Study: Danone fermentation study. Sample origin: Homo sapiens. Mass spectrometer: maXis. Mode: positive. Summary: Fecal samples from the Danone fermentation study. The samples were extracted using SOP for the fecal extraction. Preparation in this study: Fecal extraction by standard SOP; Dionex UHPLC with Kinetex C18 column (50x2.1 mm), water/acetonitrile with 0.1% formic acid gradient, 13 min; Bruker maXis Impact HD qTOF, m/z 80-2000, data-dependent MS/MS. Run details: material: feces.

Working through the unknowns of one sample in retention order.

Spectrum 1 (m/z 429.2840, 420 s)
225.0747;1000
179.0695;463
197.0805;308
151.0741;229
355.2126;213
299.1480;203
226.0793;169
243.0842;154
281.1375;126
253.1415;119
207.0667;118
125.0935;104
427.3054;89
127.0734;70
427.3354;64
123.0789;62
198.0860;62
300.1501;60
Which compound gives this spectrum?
Ion C23H41O7+, likely [M+H]+ of C23H40O7; structure open. Confidence 0.86.
Peak assignments: 151.0741 C9H11O2+ | 179.0695 C10H11O3+ | 197.0805 C10H13O4+ | 225.0747 C11H13O5+ | 243.0842 C11H15O6+ | 253.1415 C14H21O4+ | 299.1480 C15H23O6+

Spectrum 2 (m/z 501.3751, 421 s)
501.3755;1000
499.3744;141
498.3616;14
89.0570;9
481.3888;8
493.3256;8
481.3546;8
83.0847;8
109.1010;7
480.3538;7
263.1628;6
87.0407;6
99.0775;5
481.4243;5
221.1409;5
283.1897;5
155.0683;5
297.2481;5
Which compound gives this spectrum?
Ion formula probably C26H54NaO7+. This ion alone may not settle the call.

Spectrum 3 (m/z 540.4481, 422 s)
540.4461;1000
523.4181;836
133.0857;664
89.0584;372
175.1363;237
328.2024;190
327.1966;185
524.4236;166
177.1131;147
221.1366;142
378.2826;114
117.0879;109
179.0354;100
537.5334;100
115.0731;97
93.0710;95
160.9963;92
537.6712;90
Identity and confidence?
Ion formula probably C28H62NO8+. A better scan would help confirm this.

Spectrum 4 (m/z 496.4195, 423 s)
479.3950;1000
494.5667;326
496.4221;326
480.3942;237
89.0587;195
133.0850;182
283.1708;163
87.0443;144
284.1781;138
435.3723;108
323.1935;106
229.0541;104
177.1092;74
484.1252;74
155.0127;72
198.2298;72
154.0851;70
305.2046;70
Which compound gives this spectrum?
Ion C26H58NO7+, likely [M+NH4]+ of C26H54O7; structure open. Confidence 0.75.
Chance of each structure for C26H54O7 [M+NH4]+: 3,6,9,12,15,18-Hexaoxadotriacontan-1-ol, CCCCCCCCCCCCCCOCCOCCOCCOCCOCCOCCO, p=20% | not listed, p=80%
Peak assignments: 87.0443 C4H7O2+ | 154.0851 C8H12NO2+ | 479.3950 C26H55O7+ loss of NH3 | 496.4221 C26H58NO7+ (precursor)

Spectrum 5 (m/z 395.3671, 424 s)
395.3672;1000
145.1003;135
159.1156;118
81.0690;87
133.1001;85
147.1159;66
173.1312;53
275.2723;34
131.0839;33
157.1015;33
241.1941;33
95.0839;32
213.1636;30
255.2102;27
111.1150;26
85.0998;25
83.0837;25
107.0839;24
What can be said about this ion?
Ion formula probably C29H47+. Class: Steroids and steroid derivatives. Confidence 0.88.
Chance of each structure: Ikshusterol, CCC(CCC(C)C1CCC2C3C(O)C=C4CC(O)CCC4(C)C3CCC12C)C(C)C as [M+H-2H2O]+, p=19% | Stigmast-4-ene-3,6-diol, CCC(CCC(C)C1CCC2C3CC(O)C4=CC(O)CCC4(C)C3CCC12C)C(C)C as [M+H-2H2O]+, p=4% | CCC(CCC(C)C1CCC2C3C=CC4=CC=CCC4(C)C3CCC12C)C(C)C as [M+H]+, p=4% | not listed, p=73%
Peak assignments: 81.0690 C6H9+ | 133.1001 C10H13+ | 145.1003 C11H13+ | 147.1159 C11H15+ | 157.1015 C12H13+ | 159.1156 C12H15+ | 173.1312 C13H17+ | 213.1636 C16H21+ | 241.1941 C18H25+ | 255.2102 C19H27+ | 275.2723 C20H35+ | 395.3672 C29H47+ (precursor)

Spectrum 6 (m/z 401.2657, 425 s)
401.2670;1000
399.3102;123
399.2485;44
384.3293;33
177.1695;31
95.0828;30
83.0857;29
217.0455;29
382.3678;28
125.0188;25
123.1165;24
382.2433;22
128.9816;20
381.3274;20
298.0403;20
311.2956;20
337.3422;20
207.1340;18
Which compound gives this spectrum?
Ion formula C23H38NaO4+; adduct and structure open. This ion alone may not settle the call.

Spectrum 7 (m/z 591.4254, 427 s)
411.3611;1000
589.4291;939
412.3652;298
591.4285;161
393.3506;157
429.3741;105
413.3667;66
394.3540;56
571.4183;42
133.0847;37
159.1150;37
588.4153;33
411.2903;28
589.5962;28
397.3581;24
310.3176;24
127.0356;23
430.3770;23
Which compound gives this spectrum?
Ion C35H59O7+, likely [M+H]+ of C35H58O7; structure open.

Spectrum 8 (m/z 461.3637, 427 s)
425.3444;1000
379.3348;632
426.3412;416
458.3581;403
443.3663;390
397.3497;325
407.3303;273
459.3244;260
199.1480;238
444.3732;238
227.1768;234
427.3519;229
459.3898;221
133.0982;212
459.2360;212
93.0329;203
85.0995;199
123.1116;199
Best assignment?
Ion formula C29H49O4+; adduct and structure open. A better scan would help confirm this.

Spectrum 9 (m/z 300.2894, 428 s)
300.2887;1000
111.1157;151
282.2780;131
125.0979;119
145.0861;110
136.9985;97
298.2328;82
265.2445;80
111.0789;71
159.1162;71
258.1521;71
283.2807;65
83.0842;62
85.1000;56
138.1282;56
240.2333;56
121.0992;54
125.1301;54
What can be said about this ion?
Ion formula C18H38NO2+; adduct and structure open.

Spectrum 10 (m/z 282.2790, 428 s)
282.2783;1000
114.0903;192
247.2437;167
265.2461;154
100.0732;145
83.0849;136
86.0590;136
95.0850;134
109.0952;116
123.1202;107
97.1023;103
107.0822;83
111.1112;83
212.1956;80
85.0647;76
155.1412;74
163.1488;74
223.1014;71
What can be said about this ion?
Ion C18H36NO+, likely [M+H]+ of C18H35NO; structure open.

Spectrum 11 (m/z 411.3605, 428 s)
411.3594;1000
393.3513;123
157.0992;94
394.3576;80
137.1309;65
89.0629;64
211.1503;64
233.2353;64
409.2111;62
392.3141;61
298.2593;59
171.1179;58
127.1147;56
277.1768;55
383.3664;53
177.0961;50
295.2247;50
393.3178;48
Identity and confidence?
Ion formula probably C29H47O+.

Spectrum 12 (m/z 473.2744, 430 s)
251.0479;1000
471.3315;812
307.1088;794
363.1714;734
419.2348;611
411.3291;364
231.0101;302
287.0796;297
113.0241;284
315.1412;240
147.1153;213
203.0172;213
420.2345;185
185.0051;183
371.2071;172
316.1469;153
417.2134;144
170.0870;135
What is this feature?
Ion formula probably C24H41O9+. Much of the strong signal is not assigned to this ion.

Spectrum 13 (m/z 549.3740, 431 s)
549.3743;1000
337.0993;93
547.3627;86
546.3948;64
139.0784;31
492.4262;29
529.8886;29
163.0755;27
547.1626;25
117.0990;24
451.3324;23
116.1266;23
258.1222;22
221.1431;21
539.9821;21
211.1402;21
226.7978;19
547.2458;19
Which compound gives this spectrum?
Ion formula probably C32H53O7+. A better scan would help confirm this.

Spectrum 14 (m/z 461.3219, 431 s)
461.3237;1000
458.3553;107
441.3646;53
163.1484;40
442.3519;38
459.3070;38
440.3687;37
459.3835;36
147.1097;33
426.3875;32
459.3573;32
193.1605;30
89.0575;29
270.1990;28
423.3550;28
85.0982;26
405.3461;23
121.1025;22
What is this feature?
Low-mass fragments fit 163.1484 C12H19+.

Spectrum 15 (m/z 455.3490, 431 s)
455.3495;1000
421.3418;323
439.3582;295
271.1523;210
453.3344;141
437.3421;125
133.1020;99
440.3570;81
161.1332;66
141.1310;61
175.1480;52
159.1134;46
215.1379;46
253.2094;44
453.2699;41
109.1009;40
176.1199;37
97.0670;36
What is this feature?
Ion formula C30H47O3+; adduct and structure open. A better scan would help confirm this.
